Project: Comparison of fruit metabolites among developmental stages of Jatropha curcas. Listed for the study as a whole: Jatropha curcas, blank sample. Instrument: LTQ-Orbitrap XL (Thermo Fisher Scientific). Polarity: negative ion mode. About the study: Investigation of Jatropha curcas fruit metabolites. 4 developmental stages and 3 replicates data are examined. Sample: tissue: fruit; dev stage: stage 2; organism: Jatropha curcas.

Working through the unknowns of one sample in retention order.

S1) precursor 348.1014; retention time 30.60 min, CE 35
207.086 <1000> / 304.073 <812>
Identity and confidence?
[M-H]- of C16H19N3O4S; a weak lead is Ampicillin, CC1(C)SC2C(NC(=O)C(N)c3ccccc3)C(=O)N2C1C(=O)O or something close to it. This scan alone may not settle the call. Confidence 0.68.
Structure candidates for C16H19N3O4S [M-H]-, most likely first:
  0.68 Ampicillin, CC1(C)SC2C(NC(=O)C(N)c3ccccc3)C(=O)N2C1C(=O)O
  0.03 Penicillin T, CC1(C)SC2C(NC(=O)Cc3ccc(N)cc3)C(=O)N2C1C(=O)O
  0.29 none of these

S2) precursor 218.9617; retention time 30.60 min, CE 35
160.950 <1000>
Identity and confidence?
Composition C8H5Cl2O3-; not identified further. This scan alone may not settle the call. Some main peaks are unassigned, so the spectrum may be mixed.

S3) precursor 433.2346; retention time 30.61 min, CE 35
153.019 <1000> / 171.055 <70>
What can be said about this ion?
A weak lead: LPA 18:2, C21H39O7P, [M-H]-. This scan alone may not settle the call. Confidence 0.67.

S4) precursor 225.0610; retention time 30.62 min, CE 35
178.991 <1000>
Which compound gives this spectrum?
Tentative composition C7H13O8-. This scan alone may not settle the call. Some main peaks are unassigned, so the spectrum may be mixed.

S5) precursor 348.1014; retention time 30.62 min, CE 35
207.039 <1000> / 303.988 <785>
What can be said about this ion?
[M-H]- of C16H19N3O4S; a weak lead is Ampicillin, CC1(C)SC2C(NC(=O)C(N)c3ccccc3)C(=O)N2C1C(=O)O or something close to it. This scan alone may not settle the call. Confidence 0.68.
Structure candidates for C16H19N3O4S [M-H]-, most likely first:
  0.68 Ampicillin, CC1(C)SC2C(NC(=O)C(N)c3ccccc3)C(=O)N2C1C(=O)O
  0.03 Penicillin T, CC1(C)SC2C(NC(=O)Cc3ccc(N)cc3)C(=O)N2C1C(=O)O
  0.29 none of these

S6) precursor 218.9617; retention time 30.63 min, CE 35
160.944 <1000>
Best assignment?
Tentative composition C8H5Cl2O3-. This scan alone may not settle the call. Some main peaks are unassigned, so the spectrum may be mixed.

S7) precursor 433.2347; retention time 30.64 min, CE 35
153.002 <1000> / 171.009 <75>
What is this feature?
Tentative composition C21H38O7P-. This scan alone may not settle the call. Some main peaks are unassigned, so the spectrum may be mixed.

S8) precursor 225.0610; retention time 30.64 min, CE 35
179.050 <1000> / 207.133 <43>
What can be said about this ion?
Tentative composition C7H13O8-. This scan alone may not settle the call. Some main peaks are unassigned, so the spectrum may be mixed.

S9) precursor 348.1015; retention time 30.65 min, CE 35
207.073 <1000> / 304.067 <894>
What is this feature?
[M-H]- of C16H19N3O4S; a weak lead is Ampicillin, CC1(C)SC2C(NC(=O)C(N)c3ccccc3)C(=O)N2C1C(=O)O or something close to it. This scan alone may not settle the call. Confidence 0.68.
Structure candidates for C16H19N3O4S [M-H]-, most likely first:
  0.68 Ampicillin, CC1(C)SC2C(NC(=O)C(N)c3ccccc3)C(=O)N2C1C(=O)O
  0.03 Penicillin T, CC1(C)SC2C(NC(=O)Cc3ccc(N)cc3)C(=O)N2C1C(=O)O
  0.29 none of these

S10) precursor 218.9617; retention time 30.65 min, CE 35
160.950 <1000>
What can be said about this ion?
Tentatively 2,4-Dichlorophenoxyacetic acid, O=C(O)COc1ccc(Cl)cc1Cl (C8H6Cl2O3, [M-H]-). Some main peaks are unassigned, so the spectrum may be mixed.

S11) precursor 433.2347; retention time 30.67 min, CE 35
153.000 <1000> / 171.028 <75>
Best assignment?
Tentative composition C21H38O7P-. This scan alone may not settle the call. Some main peaks are unassigned, so the spectrum may be mixed.

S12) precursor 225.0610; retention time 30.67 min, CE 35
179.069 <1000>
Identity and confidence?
Tentative composition C7H13O8-. This scan alone may not settle the call. Some main peaks are unassigned, so the spectrum may be mixed.

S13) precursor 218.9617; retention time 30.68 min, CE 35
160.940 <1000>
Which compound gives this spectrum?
Tentative composition C8H5Cl2O3-. Some main peaks are unassigned, so the spectrum may be mixed.

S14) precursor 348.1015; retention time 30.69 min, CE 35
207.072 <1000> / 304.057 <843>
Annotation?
[M-H]- of C16H19N3O4S; a weak lead is Ampicillin, CC1(C)SC2C(NC(=O)C(N)c3ccccc3)C(=O)N2C1C(=O)O or something close to it. This scan alone may not settle the call. Confidence 0.68.
Structure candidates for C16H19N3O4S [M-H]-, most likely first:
  0.68 Ampicillin, CC1(C)SC2C(NC(=O)C(N)c3ccccc3)C(=O)N2C1C(=O)O
  0.03 Penicillin T, CC1(C)SC2C(NC(=O)Cc3ccc(N)cc3)C(=O)N2C1C(=O)O
  0.29 none of these

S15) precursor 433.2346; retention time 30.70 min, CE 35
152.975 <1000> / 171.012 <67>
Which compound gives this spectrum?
A weak lead: LPA 18:2, C21H39O7P, [M-H]-. This scan alone may not settle the call. Confidence 0.67.

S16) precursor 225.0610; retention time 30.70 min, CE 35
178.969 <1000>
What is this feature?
Tentative composition C7H13O8-. Some main peaks are unassigned, so the spectrum may be mixed.

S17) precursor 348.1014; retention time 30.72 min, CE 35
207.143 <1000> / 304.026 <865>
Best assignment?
Tentative composition C16H18N3O4S-. This scan alone may not settle the call. Some main peaks are unassigned, so the spectrum may be mixed.

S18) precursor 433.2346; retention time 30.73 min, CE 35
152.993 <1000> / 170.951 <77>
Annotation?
Tentative composition C21H38O7P-. Some main peaks are unassigned, so the spectrum may be mixed.

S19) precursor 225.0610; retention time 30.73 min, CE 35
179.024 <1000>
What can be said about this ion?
Tentative composition C7H13O8-. This scan alone may not settle the call. Some main peaks are unassigned, so the spectrum may be mixed.
